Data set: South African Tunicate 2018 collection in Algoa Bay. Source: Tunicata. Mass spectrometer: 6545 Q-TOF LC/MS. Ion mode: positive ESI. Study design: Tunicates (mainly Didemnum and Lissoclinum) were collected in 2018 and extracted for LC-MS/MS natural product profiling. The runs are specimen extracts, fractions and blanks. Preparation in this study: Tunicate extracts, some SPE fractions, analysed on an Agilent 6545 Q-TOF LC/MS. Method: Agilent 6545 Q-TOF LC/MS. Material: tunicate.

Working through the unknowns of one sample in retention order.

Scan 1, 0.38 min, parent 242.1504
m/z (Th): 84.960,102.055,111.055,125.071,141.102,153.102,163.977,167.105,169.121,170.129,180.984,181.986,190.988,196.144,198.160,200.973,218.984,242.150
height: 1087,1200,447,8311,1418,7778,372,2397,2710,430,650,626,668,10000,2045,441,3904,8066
Neutral losses: CO2 to 198.160, CH2O2 to 196.144. Ranked ion formulas (unconfirmed): C11H20N3O3+ (score 0.88, explains 69%). The first would be C11H19N3O3 as [M+H]+. Under C11H20N3O3+: main product ions: 198.160 C10H20N3O+, 196.144 C10H18N3O+, 170.129 C8H16N3O+, 153.102 C8H13N2O+, 141.102 C7H13N2O+, 125.071 C6H9N2O+, 111.055 C5H7N2O+, 102.055 C4H8NO2+.

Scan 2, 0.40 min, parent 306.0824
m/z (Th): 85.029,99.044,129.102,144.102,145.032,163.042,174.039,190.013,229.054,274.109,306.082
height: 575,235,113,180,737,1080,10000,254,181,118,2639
Neutral losses: C5H8O4 to 174.039. Ranked ion formulas (unconfirmed): C12H20NO4S2+ (score 0.61, explains 96%). The first would be C12H19NO4S2 as [M+H]+. Under C12H20NO4S2+: main product ions: 174.039 C10H8NS+, 163.042 C6H11O3S+, 145.032 C6H9O2S+, 85.029 C4H5O2+.

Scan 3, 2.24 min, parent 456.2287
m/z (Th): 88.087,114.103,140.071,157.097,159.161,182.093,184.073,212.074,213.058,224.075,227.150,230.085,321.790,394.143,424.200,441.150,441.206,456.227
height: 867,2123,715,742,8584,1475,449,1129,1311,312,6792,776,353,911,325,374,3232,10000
Small ions: 159.161 C7H19N4+, 88.087 C3H10N3+.

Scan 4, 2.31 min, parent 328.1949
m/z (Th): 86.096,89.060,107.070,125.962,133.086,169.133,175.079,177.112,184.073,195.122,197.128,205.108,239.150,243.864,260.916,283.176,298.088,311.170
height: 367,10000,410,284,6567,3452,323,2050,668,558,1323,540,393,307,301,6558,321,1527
Tentatively O=COCCOCCOCCOCCOCCOCCO (C13H26O8, [M+NH4]+). (p = 0.61).
Assigned peaks: 89.060 = C4H9O2+; 107.070 = C4H11O3+; 133.086 = C6H13O3+; 177.112 = C8H17O4+; 195.122 = C8H19O5+; 283.176 = C12H27O7+; 311.170 = C13H27O8+
Structure candidates for C13H26O8 [M+NH4]+, most likely first: O=COCCOCCOCCOCCOCCOCCO (0.61); none of these (0.39)

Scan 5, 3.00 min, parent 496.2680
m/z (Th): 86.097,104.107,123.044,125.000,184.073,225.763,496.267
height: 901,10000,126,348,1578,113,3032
Small ions: 104.107 C5H14NO+, 86.097 C5H12N+. Often a marker: 104.107 (choline); isomers are possible. Ranked ion formulas (unconfirmed): C22H43NO9P+ (score 0.37, explains 95%).

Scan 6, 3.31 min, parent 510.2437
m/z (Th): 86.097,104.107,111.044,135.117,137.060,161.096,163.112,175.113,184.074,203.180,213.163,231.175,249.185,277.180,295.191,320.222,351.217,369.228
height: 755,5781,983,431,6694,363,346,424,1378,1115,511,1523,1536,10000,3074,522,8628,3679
Small ions: 104.107 C5H14NO+, 86.097 C5H12N+. Often a marker: 104.107 (choline); isomers are possible. Ranked ion formulas (unconfirmed): C22H41NO10P+ (score 0.08, explains 100%).

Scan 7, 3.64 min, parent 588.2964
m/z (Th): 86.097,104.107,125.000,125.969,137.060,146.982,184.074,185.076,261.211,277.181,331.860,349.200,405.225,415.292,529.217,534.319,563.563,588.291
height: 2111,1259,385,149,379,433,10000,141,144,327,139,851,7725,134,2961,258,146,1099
Tentative composition C28H47NO10P+. (p = 0.50).
Assigned peaks: 86.097 = C5H12N+; 104.107 = C5H14NO+; 349.200 = C20H29O5+; 529.217 = C25H38O10P+; 588.291 = C28H47NO10P+ precursor

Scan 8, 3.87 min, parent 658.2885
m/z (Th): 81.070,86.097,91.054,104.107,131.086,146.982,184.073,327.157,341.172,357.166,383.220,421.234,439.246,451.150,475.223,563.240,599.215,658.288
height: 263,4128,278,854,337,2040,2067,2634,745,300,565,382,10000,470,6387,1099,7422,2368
Neutral losses: C3H9N to 599.215. Small ions: 104.107 C5H14NO+, 86.097 C5H12N+.

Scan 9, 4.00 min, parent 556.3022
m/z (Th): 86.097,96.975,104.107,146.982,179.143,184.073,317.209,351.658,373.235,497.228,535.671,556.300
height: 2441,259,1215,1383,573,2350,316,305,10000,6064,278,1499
Tentative composition C26H48NNaO8P+. This spectrum alone may not be enough to confirm it. (p = 0.61).
Assigned peaks: 86.097 = C5H12N+; 104.107 = C5H14NO+; 146.982 = C2H5NaO4P+; 179.143 = C12H19O+; 497.228 = C23H39NaO8P+; 556.300 = C26H48NNaO8P+ precursor

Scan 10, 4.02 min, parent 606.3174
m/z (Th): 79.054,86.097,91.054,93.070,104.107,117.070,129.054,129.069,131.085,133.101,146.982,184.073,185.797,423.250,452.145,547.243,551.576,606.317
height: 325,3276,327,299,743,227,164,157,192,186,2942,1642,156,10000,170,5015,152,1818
Likely the lipid PC 22:5 (C30H50NO8P, [M+Na]+). (p = 0.78).
Assigned peaks: 86.097 = C5H12N+; 104.107 = C5H14NO+; 146.982 = C2H5NaO4P+; 547.243 = C27H41NaO8P+; 606.317 = C30H50NNaO8P+ precursor

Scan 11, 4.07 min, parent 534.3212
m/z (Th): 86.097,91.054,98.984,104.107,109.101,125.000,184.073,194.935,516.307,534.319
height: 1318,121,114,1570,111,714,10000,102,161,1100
Likely the lipid PC 18:2 (C26H48NO8P, [M+H]+). (p = 0.72).
Assigned peaks: 86.097 = C5H12N+; 104.107 = C5H14NO+; 125.000 = C2H6O4P+; 534.319 = C26H49NO8P+ precursor

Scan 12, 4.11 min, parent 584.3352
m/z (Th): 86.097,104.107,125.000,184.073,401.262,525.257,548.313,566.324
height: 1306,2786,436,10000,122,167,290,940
Tentatively the lipid LPC 22:6;O (C30H50NO8P, [M+H]+). (p = 0.58).
Assigned peaks: 86.097 = C5H12N+; 104.107 = C5H14NO+; 125.000 = C2H6O4P+; 566.324 = C30H49NO7P+

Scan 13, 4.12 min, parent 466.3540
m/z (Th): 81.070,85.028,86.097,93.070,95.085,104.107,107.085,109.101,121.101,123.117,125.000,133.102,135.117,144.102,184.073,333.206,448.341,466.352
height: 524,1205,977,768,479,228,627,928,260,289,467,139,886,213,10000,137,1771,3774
Neutral losses: H2O to 448.341. Small ions: 135.117 C10H15+, 109.101 C8H13+, 107.085 C8H11+, 93.070 C7H9+, 86.097 C5H12N+, 85.028 C4H5O2+, 81.070 C6H9+.

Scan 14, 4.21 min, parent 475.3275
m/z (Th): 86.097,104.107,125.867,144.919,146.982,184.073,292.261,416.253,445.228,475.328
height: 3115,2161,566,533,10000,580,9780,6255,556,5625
Neutral losses: C3H9N to 416.253. Small ions: 104.107 C5H14NO+, 86.097 C5H12N+. Often a marker: 104.107 (choline); isomers are possible.

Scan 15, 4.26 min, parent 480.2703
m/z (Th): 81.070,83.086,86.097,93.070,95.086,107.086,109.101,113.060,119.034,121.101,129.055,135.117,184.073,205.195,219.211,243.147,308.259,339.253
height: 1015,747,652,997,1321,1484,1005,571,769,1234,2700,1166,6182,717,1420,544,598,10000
Tentative composition C22H43NO8P+. (p = 0.51).
Assigned peaks: 81.070 = C6H9+; 83.086 = C6H11+; 86.097 = C5H12N+; 93.070 = C7H9+; 95.086 = C7H11+; 107.086 = C8H11+; 109.101 = C8H13+; 113.060 = C6H9O2+; 119.034 = C4H7O4+; 121.101 = C9H13+; 129.055 = C6H9O3+; 135.117 = C10H15+; 205.195 = C15H25+; 219.211 = C16H27+; 308.259 = C19H34NO2+; 339.253 = C20H35O4+

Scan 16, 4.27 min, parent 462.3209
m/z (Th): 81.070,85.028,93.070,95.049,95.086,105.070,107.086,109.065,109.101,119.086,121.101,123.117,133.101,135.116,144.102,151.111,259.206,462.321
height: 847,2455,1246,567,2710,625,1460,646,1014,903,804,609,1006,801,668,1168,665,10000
Ion C27H44NO5+, likely [M+H]+ of C27H43NO5; structure open. (p = 0.79).
Assigned peaks: 81.070 = C6H9+; 85.028 = C4H5O2+; 93.070 = C7H9+; 95.049 = C6H7O+; 95.086 = C7H11+; 105.070 = C8H9+; 107.086 = C8H11+; 109.065 = C7H9O+; 109.101 = C8H13+; 119.086 = C9H11+; 121.101 = C9H13+; 123.117 = C9H15+; 133.101 = C10H13+; 135.116 = C10H15+; 144.102 = C7H14NO2+; 151.111 = C10H15O+; 259.206 = C18H27O+; 462.321 = C27H44NO5+ precursor

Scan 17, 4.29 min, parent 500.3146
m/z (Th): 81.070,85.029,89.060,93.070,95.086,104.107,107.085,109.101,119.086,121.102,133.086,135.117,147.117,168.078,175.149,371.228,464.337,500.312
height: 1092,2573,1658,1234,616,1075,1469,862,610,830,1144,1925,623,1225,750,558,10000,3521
The ion is C26H47NO6P+. Likely class: Glycerophospholipids. A better scan would help confirm this. (p = 0.92).
Assigned peaks: 81.070 = C6H9+; 85.029 = C4H5O2+; 93.070 = C7H9+; 95.086 = C7H11+; 104.107 = C5H14NO+; 107.085 = C8H11+; 109.101 = C8H13+; 119.086 = C9H11+; 121.102 = C9H13+; 135.117 = C10H15+; 147.117 = C11H15+; 168.078 = C5H15NO3P+; 175.149 = C13H19+; 500.312 = C26H47NO6P+ precursor

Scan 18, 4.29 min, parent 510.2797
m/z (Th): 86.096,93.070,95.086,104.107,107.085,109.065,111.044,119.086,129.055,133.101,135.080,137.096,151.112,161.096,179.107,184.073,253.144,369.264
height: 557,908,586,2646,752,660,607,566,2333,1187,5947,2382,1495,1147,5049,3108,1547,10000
Tentative composition C23H45NO9P+. (p = 0.63).
Assigned peaks: 86.096 = C5H12N+; 93.070 = C7H9+; 95.086 = C7H11+; 104.107 = C5H14NO+; 107.085 = C8H11+; 109.065 = C7H9O+; 111.044 = C6H7O2+; 119.086 = C9H11+; 129.055 = C6H9O3+; 133.101 = C10H13+; 135.080 = C9H11O+; 137.096 = C9H13O+; 151.112 = C10H15O+; 161.096 = C11H13O+; 179.107 = C11H15O2+; 253.144 = C14H21O4+; 369.264 = C21H37O5+

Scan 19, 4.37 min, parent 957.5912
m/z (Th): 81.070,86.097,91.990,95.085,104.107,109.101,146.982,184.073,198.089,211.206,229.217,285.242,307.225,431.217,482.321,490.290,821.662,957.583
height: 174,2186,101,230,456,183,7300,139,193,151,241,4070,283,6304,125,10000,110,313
Likely the lipid LPC 14:0 (C22H46NO7P, [2M+Na]+). This ion alone may not settle the call. (p = 0.87).
Assigned peaks: 86.097 = C5H12N+; 104.107 = C5H14NO+; 146.982 = C2H5NaO4P+; 957.583 = C44H92N2NaO14P2+ precursor

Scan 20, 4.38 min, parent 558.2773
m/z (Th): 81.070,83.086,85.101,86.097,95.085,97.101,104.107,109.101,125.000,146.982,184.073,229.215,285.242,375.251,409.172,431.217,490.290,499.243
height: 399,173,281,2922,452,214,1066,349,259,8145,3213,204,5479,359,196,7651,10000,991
Small ions: 104.107 C5H14NO+, 86.097 C5H12N+.

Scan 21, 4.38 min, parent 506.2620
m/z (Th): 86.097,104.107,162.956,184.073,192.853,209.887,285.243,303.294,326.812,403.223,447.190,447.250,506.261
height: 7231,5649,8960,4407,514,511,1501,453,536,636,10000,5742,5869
Tentatively CCCCCCCOCC(COP(=O)([O-])OCC[N+](C)(C)C)OC(=O)CCCCCC or a related isomer (C22H46NO7P, [M+K]+). Likely class: Glycerophospholipids. (p = 0.51).
Assigned peaks: 86.097 = C5H12N+; 104.107 = C5H14NO+; 162.956 = C2H5KO4P+; 285.243 = C17H33O3+; 447.190 = C19H37KO7P+; 506.261 = C22H46KNO7P+ precursor

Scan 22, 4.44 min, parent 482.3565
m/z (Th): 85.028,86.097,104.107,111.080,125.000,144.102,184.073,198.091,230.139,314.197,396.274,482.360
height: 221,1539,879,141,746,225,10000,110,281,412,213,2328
Likely the lipid LPC O-16:0 (C24H52NO6P, [M+H]+). (p = 0.85).
Assigned peaks: 86.097 = C5H12N+; 104.107 = C5H14NO+; 125.000 = C2H6O4P+; 482.360 = C24H53NO6P+ precursor

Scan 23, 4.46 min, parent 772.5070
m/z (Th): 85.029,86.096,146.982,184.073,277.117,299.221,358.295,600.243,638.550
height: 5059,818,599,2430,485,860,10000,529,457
Small ions: 86.096 C5H12N+, 85.029 C4H5O2+.

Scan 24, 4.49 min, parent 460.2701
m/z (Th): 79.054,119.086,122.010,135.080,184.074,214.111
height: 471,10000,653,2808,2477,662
Tentative composition C26H38NO6+. A better scan would help confirm this. (p = 0.84).
Assigned peaks: 79.054 = C6H7+; 119.086 = C9H11+; 135.080 = C9H11O+
Structure candidates for C26H34O6 [M+NH4]+, most likely first: CCCc1ccc(C2OC3COC(c4ccc(CCC)cc4)OC3C(C(O)CO)O2)cc1 (0.10); CC(C)c1ccc(C2OC3COC(c4ccc(C(C)C)cc4)OC3C(C(O)CO)O2)cc1 (0.06); Cc1cc(C)c(C2OC3COC(c4cc(C)c(C)cc4C)OC3C(C(O)CO)O2)cc1C (0.05); 2,9-bis(2,3-dimethylphenyl)deca-2,8-diene-3,4,5,6,7,8-hexol, CC(=C(O)C(O)C(O)C(O)C(O)C(O)=C(C)c1cccc(C)c1C)c1cccc(C)c1C (0.05); Cc1ccc(C2OC3COC(c4ccc(C(C)(C)C)cc4)OC3C(C(O)CO)O2)cc1C (0.05); none of these (0.69)

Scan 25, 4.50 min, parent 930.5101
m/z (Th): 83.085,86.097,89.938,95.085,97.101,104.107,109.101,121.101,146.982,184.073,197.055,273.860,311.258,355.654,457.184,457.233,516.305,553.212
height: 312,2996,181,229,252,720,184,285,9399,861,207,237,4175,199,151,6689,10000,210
Small ions: 104.107 C5H14NO+, 86.097 C5H12N+.
